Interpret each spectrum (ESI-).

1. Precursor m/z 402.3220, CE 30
strong (>30%): 59.0139 [C2H3O2-] 342.2992
medium (5-30%): 99.0448 [C5H7O2-] 165.9033 256.2372 384.0465
-> Composition C22H44NO5-; not identified further. A better scan would help confirm this. (p = 0.95) The spectrum may be mixed. It comes off at 245 s.

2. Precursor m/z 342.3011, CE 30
strong (>30%): 59.0138 [C2H3O2-] 69.2119 146.9686
-> Composition C20H40NO3-; not identified further. A better scan would help confirm this. (p = 0.98). It comes off at 247 s.

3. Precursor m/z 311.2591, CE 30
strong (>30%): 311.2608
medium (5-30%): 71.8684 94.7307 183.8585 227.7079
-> Composition C19H35O3-; not identified further. A better scan would help confirm this. The spectrum may be mixed. It comes off at 249 s.

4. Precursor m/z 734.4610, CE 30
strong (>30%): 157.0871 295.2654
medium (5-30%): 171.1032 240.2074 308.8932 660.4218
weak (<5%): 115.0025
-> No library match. No formula scored well. It comes off at 249 s.

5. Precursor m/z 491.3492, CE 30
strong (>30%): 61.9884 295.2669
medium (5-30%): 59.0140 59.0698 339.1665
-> Best ion formula, uncertain: C26H49O8-. What was isolated is the M+2 isotope of that ion. The spectrum may be mixed. It comes off at 250 s.

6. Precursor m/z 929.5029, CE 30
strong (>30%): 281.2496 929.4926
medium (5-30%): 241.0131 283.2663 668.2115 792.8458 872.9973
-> Tentatively the lipid PI 38:6;O3 (C47H79O16P, [M-H]-). It comes off at 250 s.

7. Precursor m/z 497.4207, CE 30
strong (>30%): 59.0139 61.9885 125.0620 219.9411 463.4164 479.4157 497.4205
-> Composition C30H57O5-; not identified further. A better scan would help confirm this. The spectrum may be mixed. It comes off at 255 s.

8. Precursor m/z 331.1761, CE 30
strong (>30%): 59.0138 [C2H3O2-]
medium (5-30%): 82.5834 90.2403 124.2778 164.5133 271.1199 331.1768 [C16H27O7- (precursor)]
-> Composition C16H27O7-; not identified further. A better scan would help confirm this. (p = 0.96) The spectrum may be mixed. It comes off at 257 s.

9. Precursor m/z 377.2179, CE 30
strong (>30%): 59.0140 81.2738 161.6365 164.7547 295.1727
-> Best ion formula, uncertain: C18H33O8-. A better scan would help confirm this. Much of the strong signal is not assigned to this ion. The spectrum may be mixed. It comes off at 259 s.

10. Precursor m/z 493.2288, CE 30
strong (>30%): 57.0346 [C3H5O-] 59.0139 [C2H3O2-] 113.0612 [C6H9O2-] 156.0279 294.1477 [C16H22O5-•]
-> Best ion formula, uncertain: C22H37O12-. This ion alone may not settle the call. (p = 0.87) The spectrum may be mixed. It comes off at 260 s.

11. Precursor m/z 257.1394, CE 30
strong (>30%): 87.0092 [C3H3O3-] 153.0923 [C9H13O2-] 257.1404 [C13H21O5- (precursor)]
medium (5-30%): 59.0139 [C2H3O2-] 62.0869 98.9778 137.0091 143.0720 [C7H11O3-] 167.0555 197.0838
-> Composition C13H21O5-; not identified further. A better scan would help confirm this. (p = 0.97) The spectrum may be mixed. It comes off at 260 s.

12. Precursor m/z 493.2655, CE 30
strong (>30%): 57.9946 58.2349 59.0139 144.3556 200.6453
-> Best ion formula, uncertain: C23H41O11-. This ion alone may not settle the call. The spectrum may be mixed. It comes off at 261 s.

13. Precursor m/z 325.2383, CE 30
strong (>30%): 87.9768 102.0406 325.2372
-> Best ion formula, uncertain: C19H33O4-. This ion alone may not settle the call. The spectrum may be mixed. It comes off at 263 s.

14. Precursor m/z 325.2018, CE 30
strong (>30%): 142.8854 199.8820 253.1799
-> Best ion formula, uncertain: C18H29O5-. The spectrum may be mixed. It comes off at 264 s.

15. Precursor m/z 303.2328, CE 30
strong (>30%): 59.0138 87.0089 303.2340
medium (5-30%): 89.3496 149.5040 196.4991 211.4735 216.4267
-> Composition C20H31O2-; not identified further. A better scan would help confirm this. The spectrum may be mixed. It comes off at 265 s.

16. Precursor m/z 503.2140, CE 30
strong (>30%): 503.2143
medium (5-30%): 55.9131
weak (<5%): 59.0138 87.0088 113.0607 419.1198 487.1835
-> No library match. No formula scored well. It comes off at 268 s.

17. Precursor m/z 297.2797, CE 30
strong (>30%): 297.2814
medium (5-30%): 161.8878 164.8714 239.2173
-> Best ion formula, uncertain: C19H37O2-. The spectrum may be mixed. It comes off at 270 s.

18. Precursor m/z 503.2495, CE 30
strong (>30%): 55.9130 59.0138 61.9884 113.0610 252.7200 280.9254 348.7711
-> Best ion formula, uncertain: C24H39O11-. This ion alone may not settle the call. The spectrum may be mixed. It comes off at 270 s.

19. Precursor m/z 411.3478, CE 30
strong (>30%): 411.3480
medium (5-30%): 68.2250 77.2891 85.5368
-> Best ion formula, uncertain: C25H47O4-. A better scan would help confirm this. It comes off at 273 s.

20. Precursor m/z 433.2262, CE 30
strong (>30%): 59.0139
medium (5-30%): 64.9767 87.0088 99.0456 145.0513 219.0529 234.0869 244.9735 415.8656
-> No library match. No formula scored well. The spectrum may be mixed. It comes off at 273 s.

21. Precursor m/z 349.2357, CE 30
strong (>30%): 267.2329 [C17H31O2- (C2H3NaO2 lost)]
medium (5-30%): 59.0139 [C2H3O2-] 349.2371 [C19H34NaO4- (precursor)]
weak (<5%): 55.3333 168.3598
-> Composition C19H34NaO4-; not identified further. This ion alone may not settle the call. (p = 0.93). It comes off at 275 s.

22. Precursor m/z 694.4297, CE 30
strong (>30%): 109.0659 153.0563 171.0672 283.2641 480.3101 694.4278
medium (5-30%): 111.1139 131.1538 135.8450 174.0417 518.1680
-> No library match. No formula scored well. It comes off at 276 s.

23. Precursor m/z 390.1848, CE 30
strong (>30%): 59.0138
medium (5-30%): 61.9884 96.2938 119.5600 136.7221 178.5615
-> Composition C18H29O9-; not identified further. What was isolated is the M+1 isotope of that ion. (p = 0.97) The spectrum may be mixed. It comes off at 279 s.

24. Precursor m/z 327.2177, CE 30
strong (>30%): 59.0137 [C2H3O2-] 87.0090 [C3H3O3-] 196.1934 239.9119 267.2343
-> Best ion formula, uncertain: C18H31O5-. (p = 0.83) The spectrum may be mixed. It comes off at 279 s.

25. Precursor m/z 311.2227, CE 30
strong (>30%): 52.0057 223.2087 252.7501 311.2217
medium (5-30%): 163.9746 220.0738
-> Best ion formula, uncertain: C18H31O4-. A better scan would help confirm this. The spectrum may be mixed. It comes off at 283 s.

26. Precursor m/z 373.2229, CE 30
strong (>30%): 59.0139 [C2H3O2-] 87.0087 [C3H3O3-]
medium (5-30%): 56.3577 76.8416 111.7596 113.0608 [C6H9O2-] 135.5457
-> Composition C19H33O7-; not identified further. (p = 0.96) The spectrum may be mixed. It comes off at 289 s.

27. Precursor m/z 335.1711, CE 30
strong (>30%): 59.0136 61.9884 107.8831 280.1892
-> Best ion formula, uncertain: C15H27O8-. This ion alone may not settle the call. Much of the strong signal is not assigned to this ion. It comes off at 292 s.

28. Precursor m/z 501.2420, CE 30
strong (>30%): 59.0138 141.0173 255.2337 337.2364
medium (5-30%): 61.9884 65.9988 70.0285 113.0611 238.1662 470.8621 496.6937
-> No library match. No formula scored well. It comes off at 295 s.

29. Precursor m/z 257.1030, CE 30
strong (>30%): 87.0085 [C3H3O3-] 153.0919 [C9H13O2-] 213.1130 [C11H17O4- (CO2 lost)] 257.1025 [C12H17O6- (precursor)]
-> Ion C12H17O6-, likely [M-H]- of C12H18O6; structure open. (p = 0.72) The spectrum may be mixed. It comes off at 295 s.

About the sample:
Source: Caenorhabditis elegans
Acquired on: Thermo Orbitrap ID-X Tribrid
Preparation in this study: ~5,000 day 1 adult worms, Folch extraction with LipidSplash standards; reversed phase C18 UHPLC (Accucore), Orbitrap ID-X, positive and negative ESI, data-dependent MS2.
Material: whole worms (day 1 adults)
Method: negative mode lipidomics, C18
Time: day 1 adult
Genotype: osm-8(dr170) mutant
Medium: NGM plates with OP50, 51 mM NaCl
Project: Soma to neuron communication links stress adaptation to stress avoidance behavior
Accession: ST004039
